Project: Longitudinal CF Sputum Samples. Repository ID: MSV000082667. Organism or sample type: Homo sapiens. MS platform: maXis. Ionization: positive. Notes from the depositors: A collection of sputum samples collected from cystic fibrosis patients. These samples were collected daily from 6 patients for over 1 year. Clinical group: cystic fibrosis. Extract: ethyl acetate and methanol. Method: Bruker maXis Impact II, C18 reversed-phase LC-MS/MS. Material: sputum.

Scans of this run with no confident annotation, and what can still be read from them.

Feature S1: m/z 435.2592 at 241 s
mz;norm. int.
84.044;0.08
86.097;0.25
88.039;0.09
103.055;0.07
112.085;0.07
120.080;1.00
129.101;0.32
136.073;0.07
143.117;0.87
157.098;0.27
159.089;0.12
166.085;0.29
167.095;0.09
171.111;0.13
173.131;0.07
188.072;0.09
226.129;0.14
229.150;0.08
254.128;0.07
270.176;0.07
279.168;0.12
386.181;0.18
Best ion formula, uncertain: C22H35N4O5+. This scan alone may not settle the call. (p = 0.84).
Peaks:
  84.044: C4H6NO+
  86.097: C5H12N+
  88.039: C3H6NO2+
  103.055: C8H7+
  120.080: C8H10N+
  143.117: C7H15N2O+
  166.085: C7H10N4O+•

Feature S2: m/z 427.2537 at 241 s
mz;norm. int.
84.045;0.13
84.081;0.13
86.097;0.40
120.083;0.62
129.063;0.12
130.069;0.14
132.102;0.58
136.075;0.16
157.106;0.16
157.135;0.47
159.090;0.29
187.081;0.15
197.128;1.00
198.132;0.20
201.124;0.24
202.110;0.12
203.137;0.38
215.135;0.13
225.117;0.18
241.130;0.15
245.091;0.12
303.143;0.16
Best ion formula, uncertain: C20H35N4O6+.

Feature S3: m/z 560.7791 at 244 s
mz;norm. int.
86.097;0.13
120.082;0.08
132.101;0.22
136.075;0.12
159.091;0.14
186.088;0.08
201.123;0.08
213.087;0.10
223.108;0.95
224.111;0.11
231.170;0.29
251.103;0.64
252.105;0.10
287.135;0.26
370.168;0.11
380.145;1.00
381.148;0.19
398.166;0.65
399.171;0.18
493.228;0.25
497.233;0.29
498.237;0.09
Fragments with one fitting formula: 159.091 C10H11N2+, 86.097 C5H12N+.

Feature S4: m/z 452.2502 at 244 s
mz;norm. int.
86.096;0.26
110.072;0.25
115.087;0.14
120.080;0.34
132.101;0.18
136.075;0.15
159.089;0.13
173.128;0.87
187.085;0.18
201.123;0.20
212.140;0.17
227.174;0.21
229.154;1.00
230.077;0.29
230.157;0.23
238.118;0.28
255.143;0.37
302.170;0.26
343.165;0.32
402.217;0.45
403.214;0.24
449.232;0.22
Best ion formula, uncertain: C20H38NO10+. The call may need more than this one scan. Much of the strong signal is not assigned to this ion.

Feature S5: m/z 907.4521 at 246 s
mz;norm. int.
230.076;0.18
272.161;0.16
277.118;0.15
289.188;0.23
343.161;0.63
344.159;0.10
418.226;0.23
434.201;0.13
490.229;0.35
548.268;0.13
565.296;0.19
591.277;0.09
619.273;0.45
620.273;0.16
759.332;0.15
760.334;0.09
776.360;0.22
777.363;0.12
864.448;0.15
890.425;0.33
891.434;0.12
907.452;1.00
Mass differences fit NH3 to 890.425, HNCO to 864.448.

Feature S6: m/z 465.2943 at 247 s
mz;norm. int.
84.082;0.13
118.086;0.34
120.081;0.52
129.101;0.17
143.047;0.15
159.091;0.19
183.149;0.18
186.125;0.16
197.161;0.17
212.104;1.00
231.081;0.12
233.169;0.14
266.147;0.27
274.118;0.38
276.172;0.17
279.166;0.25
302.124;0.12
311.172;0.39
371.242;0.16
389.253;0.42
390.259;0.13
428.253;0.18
Fragments with one fitting formula: 159.091 C10H11N2+, 120.081 C8H10N+, 118.086 C5H12NO2+. Commonly read as 159.091 (tryptophan immonium), 120.081 (phenylalanine immonium), though other structures fit.

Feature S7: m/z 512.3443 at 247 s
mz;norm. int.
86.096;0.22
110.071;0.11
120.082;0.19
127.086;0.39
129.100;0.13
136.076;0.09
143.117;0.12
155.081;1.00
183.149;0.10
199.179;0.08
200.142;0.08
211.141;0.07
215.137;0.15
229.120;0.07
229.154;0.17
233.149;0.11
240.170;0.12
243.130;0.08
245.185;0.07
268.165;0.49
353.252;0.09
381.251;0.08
Likely formula C25H45N5O6 ([M+H]+, ion C25H46N5O6+). (p = 0.71).
Peaks:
  86.096: C5H12N+
  110.071: C5H8N3+
  127.086: C6H11N2O+
  136.076: C8H10NO+
  155.081: C7H11N2O2+
  183.149: C10H19N2O+
  229.154: C11H21N2O3+
  233.149: C10H21N2O4+
  240.170: C12H22N3O2+
  243.130: C6H19N4O6+
  245.185: C12H25N2O3+
  268.165: C13H22N3O3+

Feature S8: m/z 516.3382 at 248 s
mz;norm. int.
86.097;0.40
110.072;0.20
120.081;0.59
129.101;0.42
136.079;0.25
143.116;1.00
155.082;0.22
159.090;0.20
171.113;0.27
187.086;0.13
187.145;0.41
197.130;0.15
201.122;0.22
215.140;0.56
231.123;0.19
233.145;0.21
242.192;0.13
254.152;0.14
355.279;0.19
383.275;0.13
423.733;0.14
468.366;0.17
Best ion formula, uncertain: C24H46N5O7+. This scan alone may not settle the call. (p = 0.78).
Peaks:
  86.097: C5H12N+
  110.072: C5H8N3+
  120.081: C8H10N+
  129.101: C6H13N2O+
  155.082: C7H11N2O2+
  171.113: C8H15N2O2+
  187.086: C11H11N2O+
  201.122: C9H17N2O3+
  383.275: C17H39N2O7+ (C7H7N3 lost)

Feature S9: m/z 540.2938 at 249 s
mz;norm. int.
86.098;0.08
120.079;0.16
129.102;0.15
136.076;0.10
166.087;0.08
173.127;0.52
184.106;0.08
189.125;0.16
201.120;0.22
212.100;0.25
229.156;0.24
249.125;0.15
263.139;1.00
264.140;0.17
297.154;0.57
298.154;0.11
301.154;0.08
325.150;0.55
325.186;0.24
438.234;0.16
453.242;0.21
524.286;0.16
Fragments with one fitting formula: 166.087 C9H12NO2+, 136.076 C8H10NO+, 129.102 C6H13N2O+.

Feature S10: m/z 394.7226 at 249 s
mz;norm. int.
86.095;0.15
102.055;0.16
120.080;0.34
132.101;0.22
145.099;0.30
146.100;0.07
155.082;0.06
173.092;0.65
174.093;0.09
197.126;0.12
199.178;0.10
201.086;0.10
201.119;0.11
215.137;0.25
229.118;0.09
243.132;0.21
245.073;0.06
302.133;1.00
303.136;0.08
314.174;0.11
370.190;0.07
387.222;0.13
Fragments with one fitting formula: 173.092 C7H13N2O3+, 120.080 C8H10N+, 102.055 C4H8NO2+. Commonly read as 120.080 (phenylalanine immonium), though other structures fit.

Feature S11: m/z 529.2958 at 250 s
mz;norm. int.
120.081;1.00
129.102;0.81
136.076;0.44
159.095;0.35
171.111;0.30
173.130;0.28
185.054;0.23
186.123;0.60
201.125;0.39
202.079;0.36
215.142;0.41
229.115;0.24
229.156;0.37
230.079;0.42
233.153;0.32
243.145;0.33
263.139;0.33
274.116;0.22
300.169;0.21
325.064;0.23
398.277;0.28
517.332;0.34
Fragments with one fitting formula: 136.076 C8H10NO+, 129.102 C6H13N2O+, 120.081 C8H10N+. Commonly read as 136.076 (tyrosine immonium), 120.081 (phenylalanine immonium), though other structures fit.

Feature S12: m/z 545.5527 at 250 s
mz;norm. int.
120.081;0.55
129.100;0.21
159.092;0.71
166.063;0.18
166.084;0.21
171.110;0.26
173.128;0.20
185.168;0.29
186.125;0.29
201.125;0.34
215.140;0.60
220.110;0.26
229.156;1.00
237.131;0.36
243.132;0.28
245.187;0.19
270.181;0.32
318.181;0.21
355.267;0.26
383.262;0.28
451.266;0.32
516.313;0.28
Fragments with one fitting formula: 159.092 C10H11N2+, 120.081 C8H10N+. Commonly read as 159.092 (tryptophan immonium), 120.081 (phenylalanine immonium), though other structures fit.

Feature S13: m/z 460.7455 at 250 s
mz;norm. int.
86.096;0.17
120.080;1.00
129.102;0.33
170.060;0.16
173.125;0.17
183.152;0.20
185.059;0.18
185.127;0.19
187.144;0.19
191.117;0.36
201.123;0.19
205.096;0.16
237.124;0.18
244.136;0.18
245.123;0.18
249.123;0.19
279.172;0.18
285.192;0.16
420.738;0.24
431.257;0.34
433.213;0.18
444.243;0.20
Fragments with one fitting formula: 129.102 C6H13N2O+, 120.080 C8H10N+, 86.096 C5H12N+. Commonly read as 120.080 (phenylalanine immonium), though other structures fit.

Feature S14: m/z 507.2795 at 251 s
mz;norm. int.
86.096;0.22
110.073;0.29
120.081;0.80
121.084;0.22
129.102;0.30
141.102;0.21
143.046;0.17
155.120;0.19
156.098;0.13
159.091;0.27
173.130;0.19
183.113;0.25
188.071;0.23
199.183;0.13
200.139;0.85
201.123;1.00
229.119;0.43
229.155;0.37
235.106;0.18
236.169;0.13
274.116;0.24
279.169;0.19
Likely formula C25H38N4O7 ([M+H]+, ion C25H39N4O7+). (p = 0.83).
Ranked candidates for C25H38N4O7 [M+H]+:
  CC(C)CC(NC(=O)C(NC(=O)C(N)CCC(=O)O)C(C)C)C(=O)NC(Cc1ccccc1)C(=O)O, p=6%
  CC(C)CC(NC(=O)C(Cc1ccccc1)NC(=O)C(CC(C)C)NC(=O)C(N)CC(=O)O)C(=O)O (in silico), p=5%
  CCC(C)C(NC(=O)C(Cc1ccccc1)NC(=O)C(CC(C)C)NC(=O)C(N)CC(=O)O)C(=O)O (in silico), p=3%
  other, p=86%
Peaks:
  86.096: C5H12N+
  120.081: C8H10N+
  129.102: C6H13N2O+
  141.102: C7H13N2O+
  143.046: C5H7N2O3+
  159.091: C10H11N2+
  183.113: C9H15N2O2+
  188.071: C11H10NO2+
  200.139: C9H18N3O2+
  201.123: C9H17N2O3+
  229.155: C11H21N2O3+
  274.116: C11H18N2O6+•
  279.169: C15H23N2O3+

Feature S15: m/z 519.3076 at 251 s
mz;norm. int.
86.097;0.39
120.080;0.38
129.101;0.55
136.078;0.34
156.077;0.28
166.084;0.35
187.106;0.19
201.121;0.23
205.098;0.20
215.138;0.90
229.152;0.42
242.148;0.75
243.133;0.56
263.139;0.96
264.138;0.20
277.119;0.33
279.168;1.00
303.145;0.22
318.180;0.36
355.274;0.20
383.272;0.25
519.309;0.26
Fragments with one fitting formula: 156.077 C6H10N3O2+, 120.080 C8H10N+. Commonly read as 120.080 (phenylalanine immonium), though other structures fit.
